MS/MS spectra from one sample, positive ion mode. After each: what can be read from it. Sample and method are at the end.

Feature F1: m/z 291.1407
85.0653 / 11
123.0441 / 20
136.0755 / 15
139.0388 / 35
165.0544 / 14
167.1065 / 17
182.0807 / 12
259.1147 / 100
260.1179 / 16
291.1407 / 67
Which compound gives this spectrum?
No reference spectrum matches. No confident formula. Losses from the precursor: CH4O to 259.1147. By mass alone: 123.0441 C7H7O2+, 85.0653 C5H9O+. Eluted at 95 s.

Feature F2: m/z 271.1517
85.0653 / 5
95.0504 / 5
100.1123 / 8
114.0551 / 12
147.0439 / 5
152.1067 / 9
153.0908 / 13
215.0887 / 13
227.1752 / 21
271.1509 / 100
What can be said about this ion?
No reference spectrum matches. No confident formula. Losses from the precursor: C4H8 to 215.0887. By mass alone: 100.1123 C6H14N+, 85.0653 C5H9O+. Eluted at 92 s.

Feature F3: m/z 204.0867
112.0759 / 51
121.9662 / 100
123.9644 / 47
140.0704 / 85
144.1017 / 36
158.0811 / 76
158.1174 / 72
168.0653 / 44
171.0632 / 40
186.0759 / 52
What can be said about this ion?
C8H14NO5+; most likely C8H13NO5 as [M+H]+. No structure assigned. Eluted at 33 s.
Structure candidates for C8H13NO5 [M+H]+, most likely first: N2-Acetyl-aminoadipate, CC(=O)NC(CCCC(=O)O)C(=O)O, p=0.42 | not listed, p=0.58
Peaks: 186.0759 = C8H12NO4+ (loss of H2O) | 168.0653 = C8H10NO3+ (loss of 2 H2O) | 158.0811 = C7H12NO3+ (loss of CH2O2) | 140.0704 = C7H10NO2+ (loss of CH2O2 + H2O) | 112.0759 = C6H10NO+ (loss of C2H4O4)

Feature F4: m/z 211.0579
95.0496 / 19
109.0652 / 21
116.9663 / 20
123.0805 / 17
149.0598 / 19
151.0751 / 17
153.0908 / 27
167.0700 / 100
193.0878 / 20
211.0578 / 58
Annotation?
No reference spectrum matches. No confident formula. By mass alone: 109.0652 C7H9O+, 95.0496 C6H7O+. Eluted at 104 s.

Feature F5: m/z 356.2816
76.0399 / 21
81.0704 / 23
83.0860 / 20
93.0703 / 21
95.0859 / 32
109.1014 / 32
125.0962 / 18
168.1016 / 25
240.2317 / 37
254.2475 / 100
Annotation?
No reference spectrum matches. No confident formula. By mass alone: 109.1014 C8H13+, 95.0859 C7H11+, 93.0703 C7H9+, 83.0860 C6H11+, 81.0704 C6H9+, 76.0399 C2H6NO2+. Eluted at 276 s.

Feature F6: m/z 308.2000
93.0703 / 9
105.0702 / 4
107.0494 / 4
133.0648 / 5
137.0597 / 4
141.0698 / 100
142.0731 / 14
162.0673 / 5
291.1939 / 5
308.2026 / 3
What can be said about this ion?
Best ion formula, uncertain: C21H26NO+. Eluted at 261 s.
Peaks: 308.2026 = precursor | 141.0698 = C11H9+ | 133.0648 = C9H9O+ | 93.0703 = C7H9+

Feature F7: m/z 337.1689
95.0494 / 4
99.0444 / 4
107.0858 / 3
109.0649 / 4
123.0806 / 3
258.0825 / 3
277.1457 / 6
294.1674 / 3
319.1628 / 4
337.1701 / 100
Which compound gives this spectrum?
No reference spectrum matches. No confident formula. By mass alone: 109.0649 C7H9O+, 107.0858 C8H11+, 99.0444 C5H7O2+, 95.0494 C6H7O+. Eluted at 151 s.

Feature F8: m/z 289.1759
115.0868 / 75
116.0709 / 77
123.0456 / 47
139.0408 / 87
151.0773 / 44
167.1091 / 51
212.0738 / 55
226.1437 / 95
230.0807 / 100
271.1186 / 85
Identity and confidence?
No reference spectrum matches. No confident formula. By mass alone: 116.0709 C5H10NO2+, 115.0868 C5H11N2O+. Eluted at 85 s.

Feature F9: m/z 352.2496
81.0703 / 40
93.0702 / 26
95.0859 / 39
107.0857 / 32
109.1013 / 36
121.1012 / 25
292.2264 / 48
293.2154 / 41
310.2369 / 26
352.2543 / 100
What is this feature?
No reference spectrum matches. No confident formula. By mass alone: 109.1013 C8H13+, 107.0857 C8H11+, 95.0859 C7H11+, 93.0702 C7H9+, 81.0703 C6H9+. Eluted at 310 s.

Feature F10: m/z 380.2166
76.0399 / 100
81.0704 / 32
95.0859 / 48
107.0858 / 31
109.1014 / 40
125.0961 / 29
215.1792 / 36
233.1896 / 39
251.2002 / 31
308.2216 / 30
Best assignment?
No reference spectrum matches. Tentative formulas, best first: C19H30N3O5+ (96% of fragment height). By mass alone: 109.1014 C8H13+, 107.0858 C8H11+, 95.0859 C7H11+, 81.0704 C6H9+, 76.0399 C2H6NO2+. Eluted at 217 s.

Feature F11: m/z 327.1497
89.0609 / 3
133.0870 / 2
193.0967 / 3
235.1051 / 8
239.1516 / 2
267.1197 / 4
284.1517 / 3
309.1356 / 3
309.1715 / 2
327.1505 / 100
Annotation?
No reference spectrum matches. No confident formula. Eluted at 97 s.

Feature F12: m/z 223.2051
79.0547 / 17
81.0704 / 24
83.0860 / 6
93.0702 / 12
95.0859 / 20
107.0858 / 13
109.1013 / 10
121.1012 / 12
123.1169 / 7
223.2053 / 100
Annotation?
C15H27O+; most likely C15H26O as [M+H]+. No structure assigned. Eluted at 314 s.
Structure candidates for C15H26O [M+H]+, most likely first: nerolidol, C=CC(C)(O)CCC=C(C)CCC=C(C)C, p=0.09 | Bisabolol, CC(C)=CCCC(C)(O)C1CC=C(C)CC1, p=0.05 | not listed, p=0.86
Peaks: 223.2053 = precursor | 123.1169 = C9H15+ | 109.1013 = C8H13+ | 107.0858 = C8H11+ | 95.0859 = C7H11+ | 93.0702 = C7H9+ | 83.0860 = C6H11+ | 81.0704 = C6H9+ | 79.0547 = C6H7+

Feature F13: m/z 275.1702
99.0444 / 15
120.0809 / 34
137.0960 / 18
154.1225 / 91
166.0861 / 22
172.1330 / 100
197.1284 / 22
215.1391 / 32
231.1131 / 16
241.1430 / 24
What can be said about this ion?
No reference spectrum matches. No confident formula. Eluted at 138 s.

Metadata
Mass spectrometer: Orbitrap (Q-Exactive)
Study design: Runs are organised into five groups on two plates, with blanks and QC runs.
Run type: blank
Accession: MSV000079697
